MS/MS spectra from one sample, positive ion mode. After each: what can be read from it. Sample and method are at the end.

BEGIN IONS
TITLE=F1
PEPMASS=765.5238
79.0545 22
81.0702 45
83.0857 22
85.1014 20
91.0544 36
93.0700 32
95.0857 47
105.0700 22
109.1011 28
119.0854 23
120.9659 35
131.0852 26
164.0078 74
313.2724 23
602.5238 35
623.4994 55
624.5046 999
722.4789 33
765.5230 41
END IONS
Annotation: Composition C43H75NO8P+; not identified further. Likely class: Glycerophospholipids. What was isolated is the M+1 isotope of that ion. Retention 9.3 min. Collision energy 25.

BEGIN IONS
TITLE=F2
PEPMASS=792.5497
79.0547 26
81.0703 59 C6H9+
83.0860 28
86.0968 50 C5H12N+
91.0545 40 C7H7+
93.0701 37
95.0858 72 C7H11+
105.0699 27
107.0858 24
109.1012 42 C8H13+
117.0696 21
119.0856 37
121.1012 32
131.0854 30
133.1009 32
135.1165 22
184.0729 999 C5H15NO4P+
313.2737 36
365.3041 96 C23H41O3+
603.5341 40
651.5327 761
733.5048 44
END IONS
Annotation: Ion formula probably C45H79NO8P+. Likely class: Glycerophospholipids. Retention 9.3 min. Collision energy 25.

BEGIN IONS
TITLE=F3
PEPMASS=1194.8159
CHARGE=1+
184.0724 34
205.1211 31
219.1736 285
415.1726 70
471.2370 47 C27H35O7+
527.2980 29
563.2259 999
619.2891 552
675.3511 615 C40H51O9+
711.2804 70
729.2895 505 C41H45O12+
731.4134 729 C44H59O9+
767.3340 40
785.3513 244 C45H53O12+
787.4756 209 C48H67O9+
823.3970 36
841.4120 109
843.5371 202
879.4622 30
897.4639 41
899.6022 192 C56H83O9+
1194.8071 29 C73H112NO12+ (precursor)
END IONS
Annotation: Ion formula probably C73H112NO12+. Retention 9.3 min. Collision energy 25.

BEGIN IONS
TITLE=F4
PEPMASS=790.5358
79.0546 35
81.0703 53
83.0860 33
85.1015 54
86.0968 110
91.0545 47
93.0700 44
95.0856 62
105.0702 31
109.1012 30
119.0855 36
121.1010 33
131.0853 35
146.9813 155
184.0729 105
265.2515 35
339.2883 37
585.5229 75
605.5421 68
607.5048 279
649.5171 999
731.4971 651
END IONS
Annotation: Composition C45H77NO8P+; not identified further. Retention 9.3 min. Collision energy 25.

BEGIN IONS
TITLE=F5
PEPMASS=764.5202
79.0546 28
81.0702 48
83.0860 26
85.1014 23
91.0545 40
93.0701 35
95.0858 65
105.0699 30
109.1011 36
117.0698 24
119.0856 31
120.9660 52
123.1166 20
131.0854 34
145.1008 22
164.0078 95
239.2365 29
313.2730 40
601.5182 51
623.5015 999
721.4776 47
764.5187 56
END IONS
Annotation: Composition C43H75NO8P+; not identified further. Retention 9.3 min. Collision energy 25.

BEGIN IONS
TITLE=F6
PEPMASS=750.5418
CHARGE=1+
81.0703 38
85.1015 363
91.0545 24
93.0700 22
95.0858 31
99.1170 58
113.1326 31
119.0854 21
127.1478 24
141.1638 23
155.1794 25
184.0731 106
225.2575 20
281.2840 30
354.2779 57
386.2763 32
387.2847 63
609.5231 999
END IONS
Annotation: Composition C43H77NO7P+; not identified further. Retention 9.4 min. Collision energy 25.

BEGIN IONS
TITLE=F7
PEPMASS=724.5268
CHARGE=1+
79.0547 70 C6H7+
81.0704 115 C6H9+
91.0546 81 C7H7+
93.0701 84 C7H9+
95.0857 109 C7H11+
97.0650 58 C6H9O+
105.0700 68 C8H9+
107.0857 69 C8H11+
109.1014 60 C8H13+
119.0857 115 C9H11+
121.1011 84 C9H13+
129.0543 76 C6H9O3+
131.0853 69 C10H11+
133.1009 86 C10H13+
135.1170 47 C10H15+
203.1790 143 C15H23+
266.2835 104 C18H36N+
269.2260 77 C20H29+
279.2674 74 C19H35O+
361.2725 999
364.2599 434 C22H36O4+•
583.5087 61 C39H67O3+
END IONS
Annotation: Composition C41H75NO7P+; not identified further. Likely class: Glycerophospholipids. Retention 9.3 min. Collision energy 25.

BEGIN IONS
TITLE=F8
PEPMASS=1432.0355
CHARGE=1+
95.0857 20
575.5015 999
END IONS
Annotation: Composition C78H149N2O16P2+; not identified further. This ion alone may not settle the call. Some main peaks are unassigned, so the spectrum may be mixed. Retention 9.3 min. Collision energy 25.

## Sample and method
Organism: Mus musculus
Mass spectrometer: Thermo Q Exactive Plus Orbitrap
Genotype: wild type
Material: liver
Method: positive mode, reversed phase C18
Treatment: 24 h fasting, no NAC
Run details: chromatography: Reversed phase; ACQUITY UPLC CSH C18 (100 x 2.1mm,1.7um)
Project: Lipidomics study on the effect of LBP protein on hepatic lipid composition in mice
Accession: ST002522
